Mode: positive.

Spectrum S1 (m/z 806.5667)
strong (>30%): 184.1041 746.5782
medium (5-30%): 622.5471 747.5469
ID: Tentative composition C46H81NO8P+. This scan alone may not settle the call. Much of the strong signal is not assigned to this ion. Retention 17.3 min.

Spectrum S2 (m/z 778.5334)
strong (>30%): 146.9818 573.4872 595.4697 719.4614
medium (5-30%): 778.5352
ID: Tentative composition C42H78NNaO8P+. Likely class: Glycerophospholipids. Retention 17.3 min.
Peak assignments: 778.5352 precursor; 719.4614 C39H69NaO8P+ loss of C3H9N; 146.9818 C2H5NaO4P+

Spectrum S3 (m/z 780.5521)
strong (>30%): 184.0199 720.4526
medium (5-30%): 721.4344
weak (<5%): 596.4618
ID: Tentative composition C44H79NO8P+. Retention 17.4 min.

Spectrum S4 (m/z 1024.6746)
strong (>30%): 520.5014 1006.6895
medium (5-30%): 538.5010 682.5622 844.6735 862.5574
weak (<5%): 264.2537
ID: Tentative composition C52H98NO18+. This scan alone may not settle the call. Much of the strong signal is not assigned to this ion. Retention 17.5 min.

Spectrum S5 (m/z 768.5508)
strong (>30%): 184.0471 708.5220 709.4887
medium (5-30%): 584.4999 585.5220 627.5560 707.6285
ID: Tentative composition C43H79NO8P+. This scan alone may not settle the call. Much of the strong signal is not assigned to this ion. Retention 17.6 min.

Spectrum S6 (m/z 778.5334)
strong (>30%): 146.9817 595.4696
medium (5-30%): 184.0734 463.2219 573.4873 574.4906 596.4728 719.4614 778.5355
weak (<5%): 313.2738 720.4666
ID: Tentative composition C42H78NNaO8P+. Likely class: Glycerophospholipids. Retention 17.7 min.
Peak assignments: 778.5355 precursor; 719.4614 C39H69NaO8P+ loss of C3H9N; 463.2219 C23H37NaO6P+; 313.2738 C19H37O3+; 146.9817 C2H5NaO4P+

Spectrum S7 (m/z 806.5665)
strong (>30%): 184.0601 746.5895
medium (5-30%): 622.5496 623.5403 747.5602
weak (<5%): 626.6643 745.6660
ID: Tentative composition C46H81NO8P+. Retention 17.8 min.
Peak assignments: 623.5403 C42H71O3+; 184.0601 C8H10NO4+

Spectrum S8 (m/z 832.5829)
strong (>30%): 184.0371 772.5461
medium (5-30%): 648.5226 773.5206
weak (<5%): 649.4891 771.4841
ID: Likely formula C48H82NO8P ([M+H]+, ion C48H83NO8P+). This scan alone may not settle the call. Retention 17.9 min.
Peak assignments: 184.0371 C4H11NO5P+

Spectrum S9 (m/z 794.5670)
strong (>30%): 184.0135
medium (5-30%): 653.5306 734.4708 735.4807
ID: Tentative composition C45H81NO8P+. This scan alone may not settle the call. Retention 17.9 min.

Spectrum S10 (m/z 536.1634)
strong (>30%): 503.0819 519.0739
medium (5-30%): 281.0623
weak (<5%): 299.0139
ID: Likely siloxane background ion. This scan alone may not settle the call. Retention 18.5 min.

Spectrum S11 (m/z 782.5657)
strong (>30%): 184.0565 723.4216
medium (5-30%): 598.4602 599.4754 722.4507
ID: Tentative composition C44H81NO8P+. Retention 18.9 min.

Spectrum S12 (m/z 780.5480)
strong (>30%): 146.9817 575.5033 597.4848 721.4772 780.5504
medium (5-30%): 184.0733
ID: Likely formula C42H80NO8P ([M+Na]+, ion C42H80NNaO8P+). Likely class: Glycerophospholipids. Retention 18.9 min.
Peak assignments: 780.5504 precursor; 721.4772 C39H71NaO8P+ loss of C3H9N; 575.5033 C37H67O4+; 146.9817 C2H5NaO4P+

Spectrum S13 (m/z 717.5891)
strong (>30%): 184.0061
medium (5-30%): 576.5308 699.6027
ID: Tentative composition C40H82N2O6P+. This scan alone may not settle the call. Retention 19.1 min.

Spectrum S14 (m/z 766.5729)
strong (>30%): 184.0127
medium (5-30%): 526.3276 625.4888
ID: Tentative composition C44H81NO7P+. Likely class: Glycerophospholipids. This scan alone may not settle the call. Retention 19.4 min.
Peak assignments: 526.3276 C28H49NO6P+

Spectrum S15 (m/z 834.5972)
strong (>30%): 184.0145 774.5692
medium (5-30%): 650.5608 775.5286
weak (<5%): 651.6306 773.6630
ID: Tentative composition C48H85NO8P+. This scan alone may not settle the call. Retention 19.5 min.
Peak assignments: 775.5286 C45H76O8P+ loss of C3H9N; 650.5608 C40H77NO3P+

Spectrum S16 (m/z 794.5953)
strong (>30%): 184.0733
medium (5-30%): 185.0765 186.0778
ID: Tentatively the lipid PC O-38:6 (C46H82NO7P, [M+H]+). What was isolated is the M+2 isotope of that ion. Retention 19.6 min.

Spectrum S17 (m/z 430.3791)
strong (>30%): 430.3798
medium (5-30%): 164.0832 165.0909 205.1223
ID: Tentative formulas, best first: C25H53NO2P+ (score 0.14, explains 94%). Retention 19.6 min.

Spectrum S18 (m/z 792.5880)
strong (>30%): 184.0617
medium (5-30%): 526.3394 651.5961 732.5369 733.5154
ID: Tentative composition C46H83NO7P+. This scan alone may not settle the call. Retention 19.7 min.

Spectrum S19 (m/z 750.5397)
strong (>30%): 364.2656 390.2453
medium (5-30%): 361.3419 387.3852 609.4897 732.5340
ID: Tentative composition C43H77NO7P+. Likely class: Glycerophospholipids. Retention 20.1 min.
Peak assignments: 732.5340 C43H75NO6P+ loss of H2O; 609.4897 C40H65O4+; 387.3852 C27H49N+•

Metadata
Species: Homo sapiens
Study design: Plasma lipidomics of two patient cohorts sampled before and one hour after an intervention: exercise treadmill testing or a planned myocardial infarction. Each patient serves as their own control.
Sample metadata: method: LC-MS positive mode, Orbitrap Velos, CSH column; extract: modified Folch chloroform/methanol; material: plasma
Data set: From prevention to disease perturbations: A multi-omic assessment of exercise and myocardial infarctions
